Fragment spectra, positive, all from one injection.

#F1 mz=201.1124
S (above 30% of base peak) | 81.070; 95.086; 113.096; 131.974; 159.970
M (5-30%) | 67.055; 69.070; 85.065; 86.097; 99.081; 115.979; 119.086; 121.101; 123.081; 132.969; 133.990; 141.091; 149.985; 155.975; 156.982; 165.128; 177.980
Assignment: Mass differences fit C2H4O2 to 141.091. Low-mass fragments fit 141.091 C8H13O2+, 123.081 C8H11O+, 121.101 C9H13+, 113.096 C7H13O+, 99.081 C6H11O+, 95.086 C7H11+, 85.065 C5H9O+, 81.070 C6H9+, 69.070 C5H9+, 67.055 C5H7+. RT = 3.2 min

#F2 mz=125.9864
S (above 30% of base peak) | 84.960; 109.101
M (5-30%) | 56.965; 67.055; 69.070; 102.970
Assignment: Probably not a sample metabolite as such: calcium adduct ion, CaC3H4NO2+. Confidence 0.79. RT = 3.3 min

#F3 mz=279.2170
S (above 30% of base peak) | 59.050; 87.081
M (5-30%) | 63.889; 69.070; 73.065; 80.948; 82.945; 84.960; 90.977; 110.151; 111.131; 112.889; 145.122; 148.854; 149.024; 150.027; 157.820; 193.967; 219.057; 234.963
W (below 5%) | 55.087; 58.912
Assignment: Tentative formulas, best first: C14H31O5+ (score 0.55, explains 46%). If right, neutral C14H30O5, [M+H]+. Under C14H31O5+: assigned ions: 145.122 C8H17O2+, 87.081 C5H11O+, 73.065 C4H9O+, 69.070 C5H9+, 59.050 C3H7O+. RT = 3.4 min

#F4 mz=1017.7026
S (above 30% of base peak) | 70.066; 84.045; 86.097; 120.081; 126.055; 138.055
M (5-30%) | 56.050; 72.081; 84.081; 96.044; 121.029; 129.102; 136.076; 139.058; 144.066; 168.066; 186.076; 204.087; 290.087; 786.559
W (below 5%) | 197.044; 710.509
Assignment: Low-mass fragments fit 168.066 C8H10NO3+, 144.066 C6H10NO3+, 138.055 C7H8NO2+, 136.076 C8H10NO+, 129.102 C6H13N2O+, 126.055 C6H8NO2+, 120.081 C8H10N+, 96.044 C5H6NO+, 86.097 C5H12N+, 84.081 C5H10N+, 84.045 C4H6NO+, 72.081 C4H10N+, 70.066 C4H8N+, 56.050 C3H6N+. RT = 4.0 min

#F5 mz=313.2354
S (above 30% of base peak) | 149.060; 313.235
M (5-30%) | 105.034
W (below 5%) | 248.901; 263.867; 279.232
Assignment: The ion is C16H34NaO4+. This ion alone may not settle the call. RT = 5.3 min

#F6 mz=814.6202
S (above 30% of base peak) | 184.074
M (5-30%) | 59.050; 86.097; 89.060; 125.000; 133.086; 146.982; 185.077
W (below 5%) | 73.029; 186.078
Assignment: Low-mass fragments fit 133.086 C6H13O3+, 89.060 C4H9O2+, 86.097 C5H12N+, 59.050 C3H7O+. RT = 6.7 min

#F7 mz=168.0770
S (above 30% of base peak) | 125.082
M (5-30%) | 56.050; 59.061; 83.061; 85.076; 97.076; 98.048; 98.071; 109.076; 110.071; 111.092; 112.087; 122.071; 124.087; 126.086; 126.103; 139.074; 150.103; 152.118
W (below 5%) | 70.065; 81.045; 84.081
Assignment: Tentative composition C7H10N3O2+. Much of the strong signal is not assigned to this ion. RT = 7.5 min

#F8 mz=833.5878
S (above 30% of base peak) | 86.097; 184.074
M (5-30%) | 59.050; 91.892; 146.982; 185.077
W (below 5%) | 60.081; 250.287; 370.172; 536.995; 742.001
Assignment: Tentative composition C46H84NNaO8P+. What was isolated is the M+1 isotope of that ion. Confidence 0.62. RT = 7.6 min

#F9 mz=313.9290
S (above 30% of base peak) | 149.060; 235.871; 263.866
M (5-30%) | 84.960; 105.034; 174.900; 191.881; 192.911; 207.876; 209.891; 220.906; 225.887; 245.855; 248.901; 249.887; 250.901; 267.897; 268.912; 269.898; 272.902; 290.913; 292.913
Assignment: Likely inorganic or metal-containing ion. Confidence 0.80. RT = 8.2 min

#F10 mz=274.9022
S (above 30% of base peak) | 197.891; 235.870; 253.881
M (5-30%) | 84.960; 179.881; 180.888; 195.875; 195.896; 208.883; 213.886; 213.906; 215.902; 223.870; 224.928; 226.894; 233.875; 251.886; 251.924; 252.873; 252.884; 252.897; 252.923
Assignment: Likely inorganic or metal-containing ion. Confidence 0.80. RT = 8.4 min

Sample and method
MS platform: Q Exactive
Run details: run type: blank; method: C18 positive mode DDA Q Exactive
Data set: Maternal Infant Mouse Antibiotics
Repository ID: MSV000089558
